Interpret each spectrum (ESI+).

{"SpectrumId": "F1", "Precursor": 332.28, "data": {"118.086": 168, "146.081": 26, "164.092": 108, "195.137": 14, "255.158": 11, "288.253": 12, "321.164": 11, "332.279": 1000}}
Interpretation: By mass alone: 146.081 C6H12NO3+, 118.086 C5H12NO2+. RT 5.2 min.

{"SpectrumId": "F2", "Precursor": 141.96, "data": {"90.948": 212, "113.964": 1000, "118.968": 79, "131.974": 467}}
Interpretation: Likely inorganic or metal-containing ion. Confidence 0.80. RT 4.9 min.

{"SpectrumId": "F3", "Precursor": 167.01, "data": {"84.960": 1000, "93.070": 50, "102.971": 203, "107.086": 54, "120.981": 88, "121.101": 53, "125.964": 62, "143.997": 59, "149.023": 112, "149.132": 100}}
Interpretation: Probably not a sample metabolite as such: calcium adduct ion, CaC3H8N2O2Na+. Confidence 0.86. RT 4.9 min.

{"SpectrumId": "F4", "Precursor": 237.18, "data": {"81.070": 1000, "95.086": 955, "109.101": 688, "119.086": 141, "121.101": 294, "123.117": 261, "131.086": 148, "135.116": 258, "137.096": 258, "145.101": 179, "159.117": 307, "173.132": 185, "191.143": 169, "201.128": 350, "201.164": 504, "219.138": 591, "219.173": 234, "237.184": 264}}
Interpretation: Unassigned. RT 5.0 min.

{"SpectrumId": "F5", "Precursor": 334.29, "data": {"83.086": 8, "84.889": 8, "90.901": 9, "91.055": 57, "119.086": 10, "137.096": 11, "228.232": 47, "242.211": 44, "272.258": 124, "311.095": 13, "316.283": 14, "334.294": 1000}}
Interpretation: By mass alone: 119.086 C9H11+, 91.055 C7H7+, 83.086 C6H11+. Commonly read as 91.055 (benzyl or tropylium), though other structures fit. RT 4.8 min.

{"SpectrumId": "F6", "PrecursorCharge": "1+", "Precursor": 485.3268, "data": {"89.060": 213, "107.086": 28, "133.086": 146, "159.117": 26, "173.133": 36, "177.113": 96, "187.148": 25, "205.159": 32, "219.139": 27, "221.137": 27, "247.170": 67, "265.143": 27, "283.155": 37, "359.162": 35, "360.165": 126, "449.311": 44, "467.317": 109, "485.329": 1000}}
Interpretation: By mass alone: 173.133 C13H17+, 159.117 C12H15+, 133.086 C6H13O3+, 89.060 C4H9O2+. Commonly read as 133.086 (polyethylene glycol unit), 89.060 (polyethylene glycol unit), though other structures fit. RT 4.5 min.

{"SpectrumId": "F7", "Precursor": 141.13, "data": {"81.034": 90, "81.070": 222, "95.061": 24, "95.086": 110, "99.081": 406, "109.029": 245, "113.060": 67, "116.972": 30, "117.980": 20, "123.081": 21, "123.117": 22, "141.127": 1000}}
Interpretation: No annotation. RT 4.7 min.

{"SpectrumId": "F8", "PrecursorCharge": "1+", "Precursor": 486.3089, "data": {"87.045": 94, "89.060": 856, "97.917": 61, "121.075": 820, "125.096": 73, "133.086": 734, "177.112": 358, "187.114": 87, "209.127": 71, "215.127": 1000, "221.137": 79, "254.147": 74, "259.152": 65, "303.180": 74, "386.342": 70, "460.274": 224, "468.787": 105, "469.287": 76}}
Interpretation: By mass alone: 133.086 C6H13O3+, 125.096 C8H13O+, 121.075 C7H9N2+, 89.060 C4H9O2+, 87.045 C4H7O2+. Commonly read as 133.086 (polyethylene glycol unit), 89.060 (polyethylene glycol unit), though other structures fit. RT 4.6 min.

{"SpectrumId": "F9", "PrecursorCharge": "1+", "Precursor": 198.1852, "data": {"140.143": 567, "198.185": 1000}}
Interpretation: By mass alone: 140.143 C9H18N+. RT 5.1 min.

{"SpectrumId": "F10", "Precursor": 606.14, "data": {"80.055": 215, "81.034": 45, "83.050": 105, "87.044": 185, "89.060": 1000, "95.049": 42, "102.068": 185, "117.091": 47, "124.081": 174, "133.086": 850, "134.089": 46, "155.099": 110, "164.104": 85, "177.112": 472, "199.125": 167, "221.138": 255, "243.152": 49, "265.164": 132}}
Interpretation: By mass alone: 133.086 C6H13O3+, 89.060 C4H9O2+, 87.044 C4H7O2+, 83.050 C5H7O+. Commonly read as 133.086 (polyethylene glycol unit), 89.060 (polyethylene glycol unit), though other structures fit. RT 4.5 min.

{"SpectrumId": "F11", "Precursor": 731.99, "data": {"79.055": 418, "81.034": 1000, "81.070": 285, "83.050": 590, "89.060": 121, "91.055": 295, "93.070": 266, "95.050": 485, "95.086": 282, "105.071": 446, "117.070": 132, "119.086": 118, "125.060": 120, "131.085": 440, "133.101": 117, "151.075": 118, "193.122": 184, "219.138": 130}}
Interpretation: By mass alone: 133.101 C10H13+, 131.085 C10H11+, 125.060 C7H9O2+, 119.086 C9H11+, 117.070 C9H9+, 105.071 C8H9+, 95.086 C7H11+, 95.050 C6H7O+, 93.070 C7H9+, 91.055 C7H7+, 89.060 C4H9O2+, 83.050 C5H7O+, 81.070 C6H9+, 81.034 C5H5O+, 79.055 C6H7+. Commonly read as 91.055 (benzyl or tropylium), though other structures fit. RT 4.5 min.

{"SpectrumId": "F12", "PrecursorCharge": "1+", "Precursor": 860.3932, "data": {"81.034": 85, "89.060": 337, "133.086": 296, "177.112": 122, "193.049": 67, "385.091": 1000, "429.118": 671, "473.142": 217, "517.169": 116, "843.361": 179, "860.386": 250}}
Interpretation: By mass alone: 133.086 C6H13O3+, 89.060 C4H9O2+, 81.034 C5H5O+. Commonly read as 133.086 (polyethylene glycol unit), 89.060 (polyethylene glycol unit), though other structures fit. RT 5.0 min.

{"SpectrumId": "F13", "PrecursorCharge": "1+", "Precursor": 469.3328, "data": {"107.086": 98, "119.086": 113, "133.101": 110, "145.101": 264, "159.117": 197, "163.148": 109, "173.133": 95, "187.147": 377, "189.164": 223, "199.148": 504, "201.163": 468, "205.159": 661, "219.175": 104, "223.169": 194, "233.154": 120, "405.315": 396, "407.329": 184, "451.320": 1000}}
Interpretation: By mass alone: 173.133 C13H17+, 163.148 C12H19+, 159.117 C12H15+, 145.101 C11H13+, 133.101 C10H13+, 119.086 C9H11+, 107.086 C8H11+. RT 4.9 min.

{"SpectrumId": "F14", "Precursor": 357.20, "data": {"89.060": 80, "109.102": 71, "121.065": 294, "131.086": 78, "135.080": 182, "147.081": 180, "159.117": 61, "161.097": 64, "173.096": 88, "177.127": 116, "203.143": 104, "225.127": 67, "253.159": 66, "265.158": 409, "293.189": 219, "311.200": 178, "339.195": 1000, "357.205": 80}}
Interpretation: By mass alone: 159.117 C12H15+, 131.086 C10H11+, 121.065 C8H9O+, 109.102 C8H13+, 89.060 C4H9O2+. RT 4.8 min.

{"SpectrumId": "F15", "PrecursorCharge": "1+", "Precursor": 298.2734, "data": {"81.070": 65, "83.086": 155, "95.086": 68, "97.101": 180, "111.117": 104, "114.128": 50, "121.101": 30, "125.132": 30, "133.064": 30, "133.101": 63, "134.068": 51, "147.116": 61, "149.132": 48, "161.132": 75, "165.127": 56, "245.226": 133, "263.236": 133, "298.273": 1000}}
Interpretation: By mass alone: 125.132 C9H17+, 114.128 C7H16N+, 111.117 C8H15+, 97.101 C7H13+, 95.086 C7H11+, 83.086 C6H11+, 81.070 C6H9+. RT 5.1 min.

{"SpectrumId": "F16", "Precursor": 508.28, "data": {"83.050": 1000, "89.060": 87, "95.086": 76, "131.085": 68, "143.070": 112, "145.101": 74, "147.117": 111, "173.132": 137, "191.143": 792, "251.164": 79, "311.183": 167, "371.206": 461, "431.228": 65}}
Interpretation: By mass alone: 173.132 C13H17+, 147.117 C11H15+, 145.101 C11H13+, 131.085 C10H11+, 95.086 C7H11+, 89.060 C4H9O2+, 83.050 C5H7O+. RT 5.1 min.

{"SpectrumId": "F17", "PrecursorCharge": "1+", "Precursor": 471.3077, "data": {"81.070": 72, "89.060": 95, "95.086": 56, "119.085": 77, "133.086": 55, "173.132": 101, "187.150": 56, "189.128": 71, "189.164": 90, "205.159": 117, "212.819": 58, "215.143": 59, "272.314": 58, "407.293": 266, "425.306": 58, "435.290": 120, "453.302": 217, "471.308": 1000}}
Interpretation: By mass alone: 173.132 C13H17+, 133.086 C6H13O3+, 119.085 C9H11+, 95.086 C7H11+, 89.060 C4H9O2+, 81.070 C6H9+. Commonly read as 133.086 (polyethylene glycol unit), 89.060 (polyethylene glycol unit), though other structures fit. RT 4.9 min.

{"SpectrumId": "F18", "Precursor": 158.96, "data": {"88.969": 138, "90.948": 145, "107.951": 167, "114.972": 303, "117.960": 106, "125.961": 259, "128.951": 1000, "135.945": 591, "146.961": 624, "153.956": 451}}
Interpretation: Likely inorganic or metal-containing ion. Confidence 0.80. RT 4.5 min.

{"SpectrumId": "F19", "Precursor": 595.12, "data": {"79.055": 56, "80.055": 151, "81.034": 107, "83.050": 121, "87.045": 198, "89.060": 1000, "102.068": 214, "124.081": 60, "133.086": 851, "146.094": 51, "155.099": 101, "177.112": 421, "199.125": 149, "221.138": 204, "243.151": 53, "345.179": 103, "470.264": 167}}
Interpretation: By mass alone: 133.086 C6H13O3+, 89.060 C4H9O2+, 87.045 C4H7O2+, 83.050 C5H7O+, 81.034 C5H5O+, 79.055 C6H7+. Commonly read as 133.086 (polyethylene glycol unit), 89.060 (polyethylene glycol unit), though other structures fit. RT 4.5 min.

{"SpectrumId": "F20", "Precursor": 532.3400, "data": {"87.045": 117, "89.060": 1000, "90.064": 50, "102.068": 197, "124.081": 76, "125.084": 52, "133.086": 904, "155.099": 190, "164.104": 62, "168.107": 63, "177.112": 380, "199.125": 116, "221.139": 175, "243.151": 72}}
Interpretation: By mass alone: 133.086 C6H13O3+, 89.060 C4H9O2+, 87.045 C4H7O2+. Commonly read as 133.086 (polyethylene glycol unit), 89.060 (polyethylene glycol unit), though other structures fit. RT 4.6 min.

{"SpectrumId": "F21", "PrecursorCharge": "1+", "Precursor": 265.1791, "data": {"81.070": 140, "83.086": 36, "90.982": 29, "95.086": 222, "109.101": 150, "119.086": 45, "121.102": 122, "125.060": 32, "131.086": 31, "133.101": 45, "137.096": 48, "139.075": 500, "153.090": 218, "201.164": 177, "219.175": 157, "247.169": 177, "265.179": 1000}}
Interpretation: By mass alone: 137.096 C9H13O+, 133.101 C10H13+, 131.086 C10H11+, 125.060 C7H9O2+, 121.102 C9H13+, 119.086 C9H11+, 109.101 C8H13+, 95.086 C7H11+, 83.086 C6H11+, 81.070 C6H9+. RT 5.0 min.

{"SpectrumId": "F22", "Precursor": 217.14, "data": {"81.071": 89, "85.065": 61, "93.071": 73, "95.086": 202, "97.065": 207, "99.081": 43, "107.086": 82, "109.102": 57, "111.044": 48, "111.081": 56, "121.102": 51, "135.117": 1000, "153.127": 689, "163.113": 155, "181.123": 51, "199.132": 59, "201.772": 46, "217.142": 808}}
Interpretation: Unassigned. RT 4.5 min.

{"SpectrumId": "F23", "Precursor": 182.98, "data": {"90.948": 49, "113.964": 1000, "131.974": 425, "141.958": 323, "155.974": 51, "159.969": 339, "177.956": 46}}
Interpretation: Likely inorganic or metal-containing ion. Confidence 0.80. RT 4.9 min.

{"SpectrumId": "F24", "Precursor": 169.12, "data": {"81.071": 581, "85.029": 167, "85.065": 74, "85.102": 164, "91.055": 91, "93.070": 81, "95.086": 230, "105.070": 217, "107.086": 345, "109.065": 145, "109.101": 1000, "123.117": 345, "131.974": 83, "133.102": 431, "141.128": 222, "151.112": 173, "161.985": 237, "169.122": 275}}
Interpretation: By mass alone: 109.065 C7H9O+, 95.086 C7H11+, 93.070 C7H9+, 85.102 C6H13+. RT 5.0 min.

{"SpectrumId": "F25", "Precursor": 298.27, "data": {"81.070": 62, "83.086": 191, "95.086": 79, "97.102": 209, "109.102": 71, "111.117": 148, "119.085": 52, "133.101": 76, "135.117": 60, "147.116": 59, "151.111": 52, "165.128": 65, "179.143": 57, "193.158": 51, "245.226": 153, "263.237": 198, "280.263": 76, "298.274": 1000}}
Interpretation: By mass alone: 97.102 C7H13+, 95.086 C7H11+, 83.086 C6H11+, 81.070 C6H9+. RT 5.3 min.

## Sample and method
Sample origin: Homo sapiens
MS platform: Q Exactive
Material: feces
Method: Q Exactive
Study: AMG SeedGrant
